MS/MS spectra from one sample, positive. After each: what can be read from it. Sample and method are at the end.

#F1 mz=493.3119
ions = [(155.068, 6, "C6H12NaO3+"), (171.063, 9, "C6H12NaO4+"), (183.099, 2), (199.094, 5, "C8H16NaO4+"), (215.089, 3, "C8H16NaO5+"), (227.125, 3, "C10H20NaO4+"), (230.111, 1), (243.120, 20, "C10H20NaO5+"), (259.115, 8, "C10H20NaO6+"), (271.151, 1), (287.146, 7, "C12H24NaO6+"), (317.173, 1), (335.147, 1), (381.188, 65, "C18H30NaO7+"), (421.219, 9, "C21H34NaO7+ (C5H12 lost)"), (422.226, 2), (435.236, 1), (493.313, 100, "C26H46NaO7+ precursor")]
-> Best ion formula, uncertain: C26H46NaO7+. The call may need more than this one scan. RT = 5.3 min

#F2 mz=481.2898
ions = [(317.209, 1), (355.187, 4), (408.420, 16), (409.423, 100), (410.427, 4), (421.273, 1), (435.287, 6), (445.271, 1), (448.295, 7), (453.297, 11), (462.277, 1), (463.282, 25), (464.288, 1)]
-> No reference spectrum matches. No formula scored well. Precursor loses H2O to 463.282, CO to 453.297. RT = 5.5 min

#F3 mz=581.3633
ions = [(171.063, 1, "C6H12NaO4+"), (199.094, 4, "C8H16NaO4+"), (215.089, 2, "C8H16NaO5+"), (227.125, 2, "C10H20NaO4+"), (243.120, 7, "C10H20NaO5+"), (257.136, 2, "C11H22NaO5+"), (259.115, 2, "C10H20NaO6+"), (271.151, 5, "C12H24NaO5+"), (273.130, 1, "C11H22NaO6+"), (287.146, 5, "C12H24NaO6+"), (303.142, 2, "C12H24NaO7+"), (315.177, 3, "C14H28NaO6+"), (331.172, 13, "C14H28NaO7+"), (347.167, 5, "C14H28NaO8+"), (375.198, 4, "C16H32NaO8+"), (469.240, 21, "C22H38NaO9+"), (509.271, 8, "C25H42NaO9+ (C5H12 lost)"), (581.365, 100, "C30H54NaO9+ precursor")]
-> Tentatively Anapoe-X-114, CC(C)(C)CC(C)(C)c1ccc(OCCOCCOCCOCCOCCOCCOCCOCCO)cc1 (C30H54O9, [M+Na]+). RT = 5.3 min.
Structure candidates for C30H54O9 [M+Na]+, most likely first: Anapoe-X-114, CC(C)(C)CC(C)(C)c1ccc(OCCOCCOCCOCCOCCOCCOCCOCCO)cc1 (61%); something else (39%)

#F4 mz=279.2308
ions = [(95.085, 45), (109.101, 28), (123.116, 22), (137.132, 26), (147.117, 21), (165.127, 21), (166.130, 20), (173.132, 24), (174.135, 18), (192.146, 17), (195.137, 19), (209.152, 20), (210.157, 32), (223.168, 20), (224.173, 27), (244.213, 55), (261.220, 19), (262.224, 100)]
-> The ion is C18H31O2+. Some main peaks are unassigned, so the spectrum may be mixed. RT = 5.5 min

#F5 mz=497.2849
ions = [(325.213, 6, "C20H30NaO2+"), (353.208, 18, "C21H30NaO3+"), (371.218, 100, "C21H32NaO4+"), (408.419, 15), (409.422, 5), (425.445, 16), (426.448, 4), (479.278, 1), (479.492, 37), (480.495, 12)]
-> C28H42NaO6+; most likely C28H42O6 as [M+Na]+. No structure assigned. Class: Prenol lipids. RT = 5.5 min

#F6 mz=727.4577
ions = [(243.120, 1), (271.151, 1), (287.146, 2), (315.178, 1), (331.172, 1), (347.167, 1), (375.198, 3), (391.193, 1), (419.226, 1), (435.220, 2), (463.251, 7), (479.246, 3), (507.277, 2), (601.319, 5, "C30H49O12+"), (641.350, 44, "C33H53O12+ (C6H14 lost)"), (655.366, 3, "C34H55O12+ (C5H12 lost)"), (659.424, 1), (727.459, 100, "C39H67O12+ precursor")]
-> Best ion formula, uncertain: C39H67O12+. RT = 5.6 min

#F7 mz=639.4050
ions = [(199.094, 2), (215.088, 1), (227.126, 1), (243.120, 3, "C10H20NaO5+"), (257.135, 1), (271.151, 4, "C12H24NaO5+"), (287.146, 7, "C12H24NaO6+"), (303.140, 1), (315.177, 2), (331.172, 2, "C14H28NaO7+"), (347.166, 2), (375.198, 11, "C16H32NaO8+"), (391.193, 4, "C16H32NaO9+"), (419.224, 3, "C18H36NaO9+"), (513.266, 11, "C24H42NaO10+"), (553.297, 56, "C27H46NaO10+ (C6H14 lost)"), (567.313, 5, "C28H48NaO10+ (C5H12 lost)"), (639.406, 100, "C33H60NaO10+ precursor")]
-> Best ion formula, uncertain: C33H60NaO10+. RT = 5.7 min

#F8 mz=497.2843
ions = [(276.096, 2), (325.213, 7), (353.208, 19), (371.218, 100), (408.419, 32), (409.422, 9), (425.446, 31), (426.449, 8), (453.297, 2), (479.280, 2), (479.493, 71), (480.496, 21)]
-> C28H42NaO6+; most likely C28H42O6 as [M+Na]+. No structure assigned. Some main peaks are unassigned, so the spectrum may be mixed. RT = 5.5 min

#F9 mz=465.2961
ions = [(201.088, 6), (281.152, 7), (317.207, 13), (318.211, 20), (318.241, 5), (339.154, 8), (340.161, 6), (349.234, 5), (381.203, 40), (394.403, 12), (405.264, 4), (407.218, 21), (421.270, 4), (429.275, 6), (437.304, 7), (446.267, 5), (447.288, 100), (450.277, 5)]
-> Best ion formula, uncertain: C28H42NaO4+. Another ion of the same compound would help confirm this. RT = 5.4 min

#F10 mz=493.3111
ions = [(155.068, 6, "C6H12NaO3+"), (171.062, 8, "C6H12NaO4+"), (183.099, 2), (199.094, 5, "C8H16NaO4+"), (200.103, 1), (215.089, 3, "C8H16NaO5+"), (227.125, 3, "C10H20NaO4+"), (243.120, 17, "C10H20NaO5+"), (244.125, 1), (259.115, 7, "C10H20NaO6+"), (287.146, 7, "C12H24NaO6+"), (335.146, 1), (361.199, 1), (381.188, 61, "C18H30NaO7+"), (382.191, 7), (421.219, 7, "C21H34NaO7+ (C5H12 lost)"), (422.225, 3), (493.313, 100, "C26H46NaO7+ precursor")]
-> Best ion formula, uncertain: C26H46NaO7+. The call may need more than this one scan. RT = 5.3 min

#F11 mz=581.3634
ions = [(171.063, 1, "C6H12NaO4+"), (199.094, 4, "C8H16NaO4+"), (215.089, 2, "C8H16NaO5+"), (227.125, 2, "C10H20NaO4+"), (243.120, 7, "C10H20NaO5+"), (257.136, 1, "C11H22NaO5+"), (259.115, 2, "C10H20NaO6+"), (271.151, 4, "C12H24NaO5+"), (287.146, 4, "C12H24NaO6+"), (303.141, 2, "C12H24NaO7+"), (315.177, 3, "C14H28NaO6+"), (331.172, 13, "C14H28NaO7+"), (347.167, 5, "C14H28NaO8+"), (375.198, 4, "C16H32NaO8+"), (469.240, 19, "C22H38NaO9+"), (509.271, 8, "C25H42NaO9+ (C5H12 lost)"), (510.277, 1), (581.365, 100, "C30H54NaO9+ precursor")]
-> Tentatively Anapoe-X-114, CC(C)(C)CC(C)(C)c1ccc(OCCOCCOCCOCCOCCOCCOCCOCCO)cc1 (C30H54O9, [M+Na]+). RT = 5.3 min.
Structure candidates for C30H54O9 [M+Na]+, most likely first: Anapoe-X-114, CC(C)(C)CC(C)(C)c1ccc(OCCOCCOCCOCCOCCOCCOCCOCCO)cc1 (61%); something else (39%)

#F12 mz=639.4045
ions = [(199.094, 2), (215.089, 1), (227.125, 1), (243.120, 2, "C10H20NaO5+"), (271.152, 4, "C12H24NaO5+"), (287.147, 6, "C12H24NaO6+"), (303.141, 1), (315.178, 2), (331.173, 2), (347.168, 2, "C14H28NaO8+"), (375.199, 11, "C16H32NaO8+"), (391.194, 5, "C16H32NaO9+"), (419.225, 3, "C18H36NaO9+"), (513.267, 12, "C24H42NaO10+"), (553.298, 47, "C27H46NaO10+ (C6H14 lost)"), (554.303, 1), (567.314, 3, "C28H48NaO10+ (C5H12 lost)"), (639.408, 100, "C33H60NaO10+ precursor")]
-> Best ion formula, uncertain: C33H60NaO10+. RT = 5.7 min

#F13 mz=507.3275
ions = [(155.068, 4, "C6H12NaO3+"), (171.063, 6, "C6H12NaO4+"), (183.099, 1), (199.094, 3, "C8H16NaO4+"), (215.089, 2), (227.125, 2), (243.120, 14, "C10H20NaO5+"), (259.115, 5, "C10H20NaO6+"), (287.146, 5, "C12H24NaO6+"), (381.188, 53, "C18H30NaO7+"), (421.219, 59, "C21H34NaO7+ (C6H14 lost)"), (422.223, 1), (435.235, 4, "C22H36NaO7+ (C5H12 lost)"), (436.242, 1), (449.249, 1), (507.329, 100, "C27H48NaO7+ precursor")]
-> C27H48NaO7+; most likely C27H48O7 as [M+Na]+. No structure assigned. RT = 5.7 min.
Structure candidates for C27H48O7 [M+Na]+, most likely first: CCCCCCC(C)(C)c1ccc(OCCOCCOCCOCCOCCOCCO)cc1 (19%); CCC(C)(CC(C)(C)C)c1ccc(OCCOCCOCCOCCOCCOCCO)cc1 (in silico) (4%); CCCCCC(C)(CC)c1ccc(OCCOCCOCCOCCOCCOCCO)cc1 (3%); CCC(C)(C)CC(C)(C)c1ccc(OCCOCCOCCOCCOCCOCCO)cc1 (in silico) (3%); something else (71%)

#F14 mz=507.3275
ions = [(155.068, 7, "C6H12NaO3+"), (171.063, 11, "C6H12NaO4+"), (183.099, 4), (199.094, 6, "C8H16NaO4+"), (215.089, 4), (227.125, 4, "C10H20NaO4+"), (243.120, 28, "C10H20NaO5+"), (259.115, 8, "C10H20NaO6+"), (287.146, 8, "C12H24NaO6+"), (361.234, 2), (381.188, 91, "C18H30NaO7+"), (382.191, 3), (421.219, 96, "C21H34NaO7+ (C6H14 lost)"), (422.222, 4), (435.235, 9, "C22H36NaO7+ (C5H12 lost)"), (436.242, 3), (449.249, 1), (507.329, 100, "C27H48NaO7+ precursor")]
-> C27H48NaO7+; most likely C27H48O7 as [M+Na]+. No structure assigned. RT = 5.7 min.
Structure candidates for C27H48O7 [M+Na]+, most likely first: CCCCCCC(C)(C)c1ccc(OCCOCCOCCOCCOCCOCCO)cc1 (19%); CCC(C)(CC(C)(C)C)c1ccc(OCCOCCOCCOCCOCCOCCO)cc1 (in silico) (4%); CCCCCC(C)(CC)c1ccc(OCCOCCOCCOCCOCCOCCO)cc1 (3%); CCC(C)(C)CC(C)(C)c1ccc(OCCOCCOCCOCCOCCOCCO)cc1 (in silico) (3%); something else (71%)

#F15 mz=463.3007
ions = [(127.036, 2), (155.068, 2), (156.075, 2), (171.062, 2), (186.086, 1), (199.094, 22, "C8H16NaO4+"), (215.089, 13, "C8H16NaO5+"), (243.120, 6, "C10H20NaO5+"), (337.162, 100, "C16H26NaO6+"), (338.166, 5), (377.193, 47, "C19H30NaO6+ (C6H14 lost)"), (378.198, 3), (391.209, 4), (392.214, 2), (426.309, 1), (445.271, 2), (463.302, 39, "C25H44NaO6+ precursor")]
-> Tentatively CCCCCCC(C)(C)c1ccc(OCCOCCOCCOCCOCCO)cc1 or a related isomer (C25H44O6, [M+Na]+). RT = 5.7 min.
Structure candidates for C25H44O6 [M+Na]+, most likely first: CCCCCCC(C)(C)c1ccc(OCCOCCOCCOCCOCCO)cc1 (28%); CCC(C)(CC(C)(C)C)c1ccc(OCCOCCOCCOCCOCCO)cc1 (in silico) (4%); something else (68%)

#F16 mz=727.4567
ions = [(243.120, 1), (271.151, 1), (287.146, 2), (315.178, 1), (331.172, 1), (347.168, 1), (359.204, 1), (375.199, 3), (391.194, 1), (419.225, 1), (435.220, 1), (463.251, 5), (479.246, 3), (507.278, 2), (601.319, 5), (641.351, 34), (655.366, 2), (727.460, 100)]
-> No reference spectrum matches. Candidate ion formulas, none certain: C37H68NaO12+ 0.31. RT = 5.7 min

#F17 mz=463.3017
ions = [(127.036, 2), (155.068, 2), (156.075, 2), (171.063, 3), (183.099, 1), (186.086, 2), (199.094, 30, "C8H16NaO4+"), (215.089, 15, "C8H16NaO5+"), (243.120, 5, "C10H20NaO5+"), (337.162, 100, "C16H26NaO6+"), (377.193, 48, "C19H30NaO6+ (C6H14 lost)"), (378.201, 1), (391.208, 5, "C20H32NaO6+ (C5H12 lost)"), (392.216, 3), (405.223, 1), (445.271, 1), (463.302, 69, "C25H44NaO6+ precursor")]
-> Tentatively CCCCCCC(C)(C)c1ccc(OCCOCCOCCOCCOCCO)cc1 or a related isomer (C25H44O6, [M+Na]+). RT = 5.7 min.
Structure candidates for C25H44O6 [M+Na]+, most likely first: CCCCCCC(C)(C)c1ccc(OCCOCCOCCOCCOCCO)cc1 (28%); CCC(C)(CC(C)(C)C)c1ccc(OCCOCCOCCOCCOCCO)cc1 (in silico) (4%); something else (68%)

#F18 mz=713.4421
ions = [(243.120, 1, "C10H20NaO5+"), (271.152, 2, "C12H24NaO5+"), (287.146, 3, "C12H24NaO6+"), (303.141, 1, "C12H24NaO7+"), (315.177, 1, "C14H28NaO6+"), (331.172, 2, "C14H28NaO7+"), (347.167, 1, "C14H28NaO8+"), (359.204, 1, "C16H32NaO7+"), (375.199, 5, "C16H32NaO8+"), (391.194, 2, "C16H32NaO9+"), (419.225, 2, "C18H36NaO9+"), (435.220, 3, "C18H36NaO10+"), (463.251, 9, "C20H40NaO10+"), (479.246, 4, "C20H40NaO11+"), (507.277, 2, "C22H44NaO11+"), (601.319, 5, "C28H50NaO12+"), (641.350, 6, "C31H54NaO12+ (C5H12 lost)"), (713.444, 100, "C36H66NaO12+ precursor")]
-> Tentatively Octoxynol-11, CC(C)(C)CC(C)(C)c1ccc(OCCOCCOCCOCCOCCOCCOCCOCCOCCOCCOCCO)cc1 (C36H66O12, [M+Na]+). Class: Benzene and substituted derivatives. RT = 5.3 min.
Structure candidates for C36H66O12 [M+Na]+, most likely first: Octoxynol-11, CC(C)(C)CC(C)(C)c1ccc(OCCOCCOCCOCCOCCOCCOCCOCCOCCOCCOCCO)cc1 (52%); something else (48%)

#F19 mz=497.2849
ions = [(229.083, 1), (325.214, 7, "C20H30NaO2+"), (326.217, 1), (353.209, 19, "C21H30NaO3+"), (354.212, 3), (371.219, 100, "C21H32NaO4+"), (372.222, 15), (409.423, 5), (426.450, 4), (480.497, 11)]
-> C28H42NaO6+; most likely C28H42O6 as [M+Na]+. No structure assigned. RT = 5.5 min

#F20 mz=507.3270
ions = [(155.068, 7, "C6H12NaO3+"), (171.063, 9, "C6H12NaO4+"), (183.099, 3, "C8H16NaO3+"), (199.094, 6, "C8H16NaO4+"), (215.089, 4, "C8H16NaO5+"), (227.125, 5, "C10H20NaO4+"), (230.112, 1), (243.120, 31, "C10H20NaO5+"), (259.115, 8, "C10H20NaO6+"), (287.146, 5, "C12H24NaO6+"), (361.235, 4, "C20H34NaO4+"), (381.188, 60, "C18H30NaO7+"), (421.219, 53, "C21H34NaO7+ (C6H14 lost)"), (422.227, 3), (435.235, 8, "C22H36NaO7+ (C5H12 lost)"), (436.243, 2), (449.249, 2), (507.328, 100, "C27H48NaO7+ precursor")]
-> C27H48NaO7+; most likely C27H48O7 as [M+Na]+. No structure assigned. RT = 5.7 min.
Structure candidates for C27H48O7 [M+Na]+, most likely first: CCCCCCC(C)(C)c1ccc(OCCOCCOCCOCCOCCOCCO)cc1 (19%); CCC(C)(CC(C)(C)C)c1ccc(OCCOCCOCCOCCOCCOCCO)cc1 (in silico) (4%); CCCCCC(C)(CC)c1ccc(OCCOCCOCCOCCOCCOCCO)cc1 (3%); CCC(C)(C)CC(C)(C)c1ccc(OCCOCCOCCOCCOCCOCCO)cc1 (in silico) (3%); something else (71%)

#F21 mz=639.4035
ions = [(199.094, 1), (215.089, 1), (227.125, 1), (243.120, 2, "C10H20NaO5+"), (257.135, 1), (271.151, 3, "C12H24NaO5+"), (287.146, 4, "C12H24NaO6+"), (303.141, 1), (315.177, 1), (331.172, 1), (347.167, 1), (375.199, 7, "C16H32NaO8+"), (391.194, 3, "C16H32NaO9+"), (419.225, 2, "C18H36NaO9+"), (513.267, 12, "C24H42NaO10+"), (553.298, 49, "C27H46NaO10+ (C6H14 lost)"), (567.314, 3, "C28H48NaO10+ (C5H12 lost)"), (639.407, 100, "C33H60NaO10+ precursor")]
-> Best ion formula, uncertain: C33H60NaO10+. RT = 5.7 min

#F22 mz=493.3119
ions = [(155.068, 10, "C6H12NaO3+"), (171.062, 13, "C6H12NaO4+"), (183.099, 4), (184.107, 1), (199.094, 7, "C8H16NaO4+"), (215.089, 5, "C8H16NaO5+"), (227.125, 5, "C10H20NaO4+"), (230.112, 1), (243.120, 31, "C10H20NaO5+"), (259.115, 11, "C10H20NaO6+"), (287.146, 11, "C12H24NaO6+"), (335.146, 1), (361.197, 1), (381.188, 100, "C18H30NaO7+"), (382.191, 3), (421.219, 14, "C21H34NaO7+ (C5H12 lost)"), (422.225, 4), (493.313, 97, "C26H46NaO7+ precursor")]
-> Best ion formula, uncertain: C26H46NaO7+. The call may need more than this one scan. RT = 5.3 min

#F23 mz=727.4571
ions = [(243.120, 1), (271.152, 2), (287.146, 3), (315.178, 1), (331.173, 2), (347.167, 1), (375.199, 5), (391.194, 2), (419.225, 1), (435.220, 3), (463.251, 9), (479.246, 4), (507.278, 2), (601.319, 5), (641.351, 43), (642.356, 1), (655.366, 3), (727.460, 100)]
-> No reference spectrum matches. Candidate ion formulas, none certain: C37H68NaO12+ 0.09. RT = 5.7 min

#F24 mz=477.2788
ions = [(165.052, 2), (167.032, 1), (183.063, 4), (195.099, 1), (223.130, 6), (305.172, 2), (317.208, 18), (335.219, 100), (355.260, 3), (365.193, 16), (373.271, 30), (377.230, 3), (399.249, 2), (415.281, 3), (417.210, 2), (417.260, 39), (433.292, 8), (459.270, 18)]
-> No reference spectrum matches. Candidate ion formulas, none certain: C25H42NaO7+ 0.49. Precursor loses H2O to 459.270, C2H4O2 to 417.260. RT = 5.5 min

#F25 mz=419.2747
ions = [(141.052, 1), (155.068, 8, "C6H12NaO3+"), (171.063, 11, "C6H12NaO4+"), (199.094, 2), (292.128, 2), (293.136, 100, "C14H22NaO5+"), (333.167, 18, "C17H26NaO5+ (C6H14 lost)"), (347.183, 2), (348.190, 2), (362.208, 1), (419.276, 27, "C23H40NaO5+ precursor")]
-> Best ion formula, uncertain: C23H40NaO5+. RT = 5.7 min

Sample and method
Sample origin: Aspergillus sp. 3G and Phellinus noxius
Mass spectrometer: LTQ Orbitrap Elite
Preparation in this study: Coculture extract analysed by LC-MS/MS on an LTQ Orbitrap Elite in positive mode.
Sample metadata: strain: 3G; treatment: co-culture with Phellinus noxius; method: positive mode, LTQ Orbitrap Elite
Dataset: Aspergillus 3G cocultured with Phellinus noxius
Keywords: Aspergillus, Phellinus, fellutamides
